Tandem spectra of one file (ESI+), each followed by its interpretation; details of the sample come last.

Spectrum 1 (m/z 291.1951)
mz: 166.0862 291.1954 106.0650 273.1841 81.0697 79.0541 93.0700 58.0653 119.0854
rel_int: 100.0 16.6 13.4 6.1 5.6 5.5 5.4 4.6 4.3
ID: Composition C18H27O3+; not identified further. Some main peaks are unassigned, so the spectrum may be mixed. tR 5.0 min.

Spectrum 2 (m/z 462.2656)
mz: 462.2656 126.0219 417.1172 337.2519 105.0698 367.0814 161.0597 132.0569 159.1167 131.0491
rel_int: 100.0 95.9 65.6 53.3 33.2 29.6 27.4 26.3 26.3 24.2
label: [C26H40NO4S+ precursor] [C2H8NO3S+] - [C24H33O+ (loss of C2H7NO3S)] [C8H9+] - [C10H9O2+] [C9H8O+•] [C12H15+] [C9H7O+]
ID: Ion formula probably C26H40NO4S+. Estimated probability 0.64. tR 5.0 min.

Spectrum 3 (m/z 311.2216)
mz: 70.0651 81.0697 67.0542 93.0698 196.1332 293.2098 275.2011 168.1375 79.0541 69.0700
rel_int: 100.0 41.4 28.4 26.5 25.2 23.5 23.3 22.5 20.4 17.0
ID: Losses from the precursor: 2 H2O to 275.2011. By mass alone: 93.0698 C7H9+, 81.0697 C6H9+, 79.0541 C6H7+, 70.0651 C4H8N+, 69.0700 C5H9+, 67.0542 C5H7+. Commonly read as 70.0651 (proline immonium), though other structures fit. No formula scored well. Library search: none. tR 5.0 min.

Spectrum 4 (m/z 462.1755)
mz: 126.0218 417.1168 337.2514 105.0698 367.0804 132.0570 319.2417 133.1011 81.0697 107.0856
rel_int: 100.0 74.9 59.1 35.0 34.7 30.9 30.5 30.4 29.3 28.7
label: - [C21H21O9+ (loss of C2H7N)] - [C8H9+] [C20H15O7+ (loss of C3H13NO2)] [C9H8O+•] - [C10H13+] [C6H9+] [C8H11+]
ID: Ion C23H28NO9+, likely [M+NH4]+ of C23H24O9; structure open. This scan alone may not settle the call. Estimated probability 0.78. tR 5.0 min.
Structure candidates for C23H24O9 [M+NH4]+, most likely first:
  0.13 CCOc1c(OC)cc(C2Oc3c(OC)cc4ccc(=O)oc4c3OC2CO)cc1OC (in silico)
  0.87 other

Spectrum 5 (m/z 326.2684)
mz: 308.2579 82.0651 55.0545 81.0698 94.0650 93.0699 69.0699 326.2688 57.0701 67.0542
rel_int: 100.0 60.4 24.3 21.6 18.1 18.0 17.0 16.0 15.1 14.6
label: [C19H34NO2+ (loss of H2O)] [C5H8N+] [C4H7+] [C6H9+] [C6H8N+] [C7H9+] [C5H9+] [C19H36NO3+ precursor] [C4H9+] [C5H7+]
ID: Tentatively the lipid SPB 19:3;O3 (C19H35NO3, [M+H]+). Estimated probability 0.75. tR 5.0 min.

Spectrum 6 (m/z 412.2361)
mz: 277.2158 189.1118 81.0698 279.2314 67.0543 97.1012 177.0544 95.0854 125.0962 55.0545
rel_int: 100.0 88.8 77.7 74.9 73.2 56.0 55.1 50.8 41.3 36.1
label: - [C9H17O4+] [C6H9+] - [C5H7+] [C7H13+] [C10H9O3+] [C7H11+] [C8H13O+] [C4H7+]
ID: Ion C18H38NO7S+, likely [M+NH4]+ of C18H34O7S; structure open. Estimated probability 0.84. tR 5.0 min.

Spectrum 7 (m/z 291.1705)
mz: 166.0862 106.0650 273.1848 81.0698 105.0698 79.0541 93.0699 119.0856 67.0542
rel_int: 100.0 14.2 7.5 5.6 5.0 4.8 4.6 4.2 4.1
label: [C9H12NO2+ (loss of C7H11NO)] [C7H8N+ (loss of C9H15NO3)] - [C6H9+] [C8H9+ (loss of C8H14N2O3)] [C6H7+] [C7H9+ (loss of C9H14N2O3)] [C9H11+ (loss of C7H12N2O3)] [C5H7+]
ID: Ion formula probably C16H23N2O3+. This spectrum alone may not be enough to confirm it. Estimated probability 0.61. tR 5.0 min.

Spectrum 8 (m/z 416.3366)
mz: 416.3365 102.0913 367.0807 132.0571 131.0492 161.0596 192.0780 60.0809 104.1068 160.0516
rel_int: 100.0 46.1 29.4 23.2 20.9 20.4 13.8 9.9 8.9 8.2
label: [C23H46NO5+ precursor] [C5H12NO+] - [C9H8O+•] [C9H7O+] [C10H9O2+] - [C3H10N+] [C5H14NO+] -
ID: Ion formula probably C23H46NO5+. This scan alone may not settle the call. Estimated probability 0.82. tR 5.0 min.

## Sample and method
Organism: Mus musculus
Mass spectrometer: Q Exactive
Study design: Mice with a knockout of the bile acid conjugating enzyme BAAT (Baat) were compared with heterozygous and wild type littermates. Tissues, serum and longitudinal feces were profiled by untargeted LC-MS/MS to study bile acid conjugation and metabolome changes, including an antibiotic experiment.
Genotype: heterozygous Baat knockout
Extract: 70% methanol
Material: feces
Data set: BAAT knockout mouse metabolome
Keywords: Mouse, bile acid, BAAT
